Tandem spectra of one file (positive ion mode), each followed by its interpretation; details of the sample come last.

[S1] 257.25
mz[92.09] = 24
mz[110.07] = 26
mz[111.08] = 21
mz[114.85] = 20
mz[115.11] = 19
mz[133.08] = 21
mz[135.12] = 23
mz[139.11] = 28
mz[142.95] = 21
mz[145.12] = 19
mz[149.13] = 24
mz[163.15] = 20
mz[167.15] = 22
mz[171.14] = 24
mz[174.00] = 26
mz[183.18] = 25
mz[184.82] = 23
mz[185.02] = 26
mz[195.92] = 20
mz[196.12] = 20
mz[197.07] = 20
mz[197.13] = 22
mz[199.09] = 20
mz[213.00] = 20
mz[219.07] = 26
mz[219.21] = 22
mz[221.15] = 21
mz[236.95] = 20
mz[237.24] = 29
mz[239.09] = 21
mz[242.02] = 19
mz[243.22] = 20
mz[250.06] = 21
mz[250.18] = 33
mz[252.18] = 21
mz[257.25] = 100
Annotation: Ion formula probably C16H33O2+. A better scan would help confirm this. Elutes at 0.9 min.

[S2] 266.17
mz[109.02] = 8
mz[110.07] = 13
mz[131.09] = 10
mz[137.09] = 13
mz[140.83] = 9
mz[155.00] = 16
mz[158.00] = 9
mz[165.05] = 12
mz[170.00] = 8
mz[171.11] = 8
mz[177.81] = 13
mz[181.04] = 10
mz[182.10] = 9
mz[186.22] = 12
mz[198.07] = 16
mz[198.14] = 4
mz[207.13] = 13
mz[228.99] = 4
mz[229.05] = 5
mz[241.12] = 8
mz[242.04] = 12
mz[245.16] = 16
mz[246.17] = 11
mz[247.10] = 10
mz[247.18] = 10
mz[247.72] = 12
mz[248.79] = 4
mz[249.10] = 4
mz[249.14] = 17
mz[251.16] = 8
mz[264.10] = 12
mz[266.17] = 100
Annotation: Ion formula probably C13H25NNaO3+. Another ion of the same compound would help confirm this. Elutes at 4.2 min.

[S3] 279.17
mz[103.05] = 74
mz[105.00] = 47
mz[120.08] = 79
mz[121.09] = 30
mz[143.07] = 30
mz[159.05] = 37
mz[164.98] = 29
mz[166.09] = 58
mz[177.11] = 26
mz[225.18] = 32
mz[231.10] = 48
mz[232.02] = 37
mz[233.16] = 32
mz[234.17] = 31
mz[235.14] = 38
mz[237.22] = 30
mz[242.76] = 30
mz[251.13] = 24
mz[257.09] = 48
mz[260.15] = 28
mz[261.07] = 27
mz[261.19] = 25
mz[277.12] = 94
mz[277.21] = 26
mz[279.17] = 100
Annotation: Ion formula probably C15H23N2O3+. A better scan would help confirm this. Elutes at 2.7 min.

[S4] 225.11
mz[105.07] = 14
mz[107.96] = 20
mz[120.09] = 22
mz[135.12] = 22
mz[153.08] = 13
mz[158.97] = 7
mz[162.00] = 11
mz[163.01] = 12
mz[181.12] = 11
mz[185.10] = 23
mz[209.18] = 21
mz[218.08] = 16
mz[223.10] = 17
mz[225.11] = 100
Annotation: Ion formula probably C10H18NaO4+. Another ion of the same compound would help confirm this. Elutes at 4.0 min.

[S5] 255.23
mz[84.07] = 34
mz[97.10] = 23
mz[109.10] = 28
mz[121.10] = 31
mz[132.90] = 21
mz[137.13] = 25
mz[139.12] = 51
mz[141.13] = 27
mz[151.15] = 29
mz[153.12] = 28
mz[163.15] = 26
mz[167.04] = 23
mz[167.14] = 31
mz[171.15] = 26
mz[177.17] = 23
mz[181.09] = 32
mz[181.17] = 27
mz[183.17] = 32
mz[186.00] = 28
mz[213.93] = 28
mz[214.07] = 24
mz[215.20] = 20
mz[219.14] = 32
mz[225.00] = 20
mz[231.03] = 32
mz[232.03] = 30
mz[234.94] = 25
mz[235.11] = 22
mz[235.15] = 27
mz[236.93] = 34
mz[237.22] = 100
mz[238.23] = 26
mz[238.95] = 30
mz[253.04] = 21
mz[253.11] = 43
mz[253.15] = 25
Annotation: Ion formula probably C16H31O2+. Elutes at 0.9 min.

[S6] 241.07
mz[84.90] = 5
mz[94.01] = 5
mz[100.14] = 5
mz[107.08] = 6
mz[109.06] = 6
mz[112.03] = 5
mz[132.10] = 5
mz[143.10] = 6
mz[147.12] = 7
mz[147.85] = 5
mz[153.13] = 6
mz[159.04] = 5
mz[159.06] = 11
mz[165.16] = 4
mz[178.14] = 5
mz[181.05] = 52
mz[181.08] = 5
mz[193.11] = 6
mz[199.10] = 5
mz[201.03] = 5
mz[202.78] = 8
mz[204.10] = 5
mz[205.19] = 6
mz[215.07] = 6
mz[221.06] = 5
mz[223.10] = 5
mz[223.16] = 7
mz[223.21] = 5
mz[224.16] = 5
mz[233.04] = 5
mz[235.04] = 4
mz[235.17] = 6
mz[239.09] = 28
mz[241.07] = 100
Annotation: [M+Na]+ of C9H14O6; best candidate, uncertain: triacetin, CC(=O)OCC(COC(C)=O)OC(C)=O. Elutes at 2.7 min.

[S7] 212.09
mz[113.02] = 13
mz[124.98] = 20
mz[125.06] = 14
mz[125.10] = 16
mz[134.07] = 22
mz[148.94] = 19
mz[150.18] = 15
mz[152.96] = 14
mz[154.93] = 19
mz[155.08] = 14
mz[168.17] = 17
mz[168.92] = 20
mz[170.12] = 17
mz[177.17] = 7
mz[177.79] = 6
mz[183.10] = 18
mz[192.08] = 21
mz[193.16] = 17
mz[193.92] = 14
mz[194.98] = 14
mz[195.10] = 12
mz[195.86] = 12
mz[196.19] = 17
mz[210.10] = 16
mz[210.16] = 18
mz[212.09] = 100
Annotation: Ion formula probably C8H15NNaO4+. Another ion of the same compound would help confirm this. Elutes at 2.3 min.

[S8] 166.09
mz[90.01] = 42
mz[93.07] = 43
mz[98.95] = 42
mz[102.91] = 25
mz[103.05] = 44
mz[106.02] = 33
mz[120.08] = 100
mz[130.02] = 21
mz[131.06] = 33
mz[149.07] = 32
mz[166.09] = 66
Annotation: The ion is C9H12NO2+. Elutes at 0.8 min.

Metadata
Organism or sample type: Homo sapiens
MS platform: maXis
Preparation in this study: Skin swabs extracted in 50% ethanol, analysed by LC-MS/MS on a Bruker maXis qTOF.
Run details: time: day 6; material: facial skin swab
Data set: 3D molecular analysis of skin surface Time Course -man-Face. MS/MS Data
